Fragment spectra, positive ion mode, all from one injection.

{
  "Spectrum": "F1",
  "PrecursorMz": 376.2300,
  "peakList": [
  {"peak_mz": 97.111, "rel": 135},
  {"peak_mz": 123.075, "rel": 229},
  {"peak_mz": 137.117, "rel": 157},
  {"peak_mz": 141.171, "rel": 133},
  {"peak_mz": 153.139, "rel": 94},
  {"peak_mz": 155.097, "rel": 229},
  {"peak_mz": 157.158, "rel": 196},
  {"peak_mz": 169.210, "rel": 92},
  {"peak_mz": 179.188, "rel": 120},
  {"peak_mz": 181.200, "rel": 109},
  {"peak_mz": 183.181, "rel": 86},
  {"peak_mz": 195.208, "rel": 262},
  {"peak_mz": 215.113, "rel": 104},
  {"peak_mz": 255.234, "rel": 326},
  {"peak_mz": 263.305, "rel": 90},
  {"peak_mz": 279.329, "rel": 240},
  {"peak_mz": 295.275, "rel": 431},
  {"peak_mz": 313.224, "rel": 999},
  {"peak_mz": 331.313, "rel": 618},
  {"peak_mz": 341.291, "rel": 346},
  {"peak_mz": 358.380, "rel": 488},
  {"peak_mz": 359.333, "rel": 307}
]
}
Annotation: Composition C18H34NO7+; not identified further. This scan alone may not settle the call. Some main peaks are unassigned, so the spectrum may be mixed. RT 293 s.

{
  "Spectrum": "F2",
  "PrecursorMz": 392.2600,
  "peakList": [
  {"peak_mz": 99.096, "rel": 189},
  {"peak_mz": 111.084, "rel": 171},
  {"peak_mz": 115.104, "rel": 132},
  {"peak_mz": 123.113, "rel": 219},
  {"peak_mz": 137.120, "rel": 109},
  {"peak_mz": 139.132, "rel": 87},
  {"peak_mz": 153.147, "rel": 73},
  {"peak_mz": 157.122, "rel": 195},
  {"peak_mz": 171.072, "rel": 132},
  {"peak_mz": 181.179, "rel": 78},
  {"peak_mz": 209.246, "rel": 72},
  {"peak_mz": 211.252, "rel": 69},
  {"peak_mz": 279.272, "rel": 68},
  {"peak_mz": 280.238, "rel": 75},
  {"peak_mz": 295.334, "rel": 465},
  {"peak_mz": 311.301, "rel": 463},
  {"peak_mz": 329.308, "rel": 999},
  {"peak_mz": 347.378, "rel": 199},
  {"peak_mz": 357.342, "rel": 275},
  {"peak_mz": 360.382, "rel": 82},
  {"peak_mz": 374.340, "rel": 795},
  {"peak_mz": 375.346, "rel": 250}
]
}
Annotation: Best ion formula, uncertain: C19H38NO7+. This scan alone may not settle the call. Some main peaks are unassigned, so the spectrum may be mixed. RT 293 s.

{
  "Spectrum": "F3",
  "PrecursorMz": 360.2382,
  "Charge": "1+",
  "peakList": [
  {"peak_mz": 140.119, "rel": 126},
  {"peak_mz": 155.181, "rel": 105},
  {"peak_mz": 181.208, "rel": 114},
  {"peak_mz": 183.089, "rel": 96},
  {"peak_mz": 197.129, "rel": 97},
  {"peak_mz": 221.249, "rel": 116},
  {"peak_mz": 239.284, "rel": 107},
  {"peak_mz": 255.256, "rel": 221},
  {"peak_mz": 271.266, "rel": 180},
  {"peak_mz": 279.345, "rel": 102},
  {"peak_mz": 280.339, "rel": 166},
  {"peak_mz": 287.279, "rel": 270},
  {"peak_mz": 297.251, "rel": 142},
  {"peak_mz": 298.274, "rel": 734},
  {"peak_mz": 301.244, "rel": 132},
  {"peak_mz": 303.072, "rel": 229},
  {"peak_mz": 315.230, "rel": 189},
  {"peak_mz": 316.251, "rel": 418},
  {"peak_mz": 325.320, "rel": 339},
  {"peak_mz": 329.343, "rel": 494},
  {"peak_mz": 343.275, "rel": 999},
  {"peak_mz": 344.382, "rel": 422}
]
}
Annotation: Neutral losses: CO2 to 316.251. RT 294 s.

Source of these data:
Source: Homo sapiens
Instrument: LTQ Orbitrap Velos
Study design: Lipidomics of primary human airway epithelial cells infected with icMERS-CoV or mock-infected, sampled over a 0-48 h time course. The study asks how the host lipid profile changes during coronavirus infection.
Material: primary human airway epithelial cells
Treatment: mock infection
Time: 36 h
Method: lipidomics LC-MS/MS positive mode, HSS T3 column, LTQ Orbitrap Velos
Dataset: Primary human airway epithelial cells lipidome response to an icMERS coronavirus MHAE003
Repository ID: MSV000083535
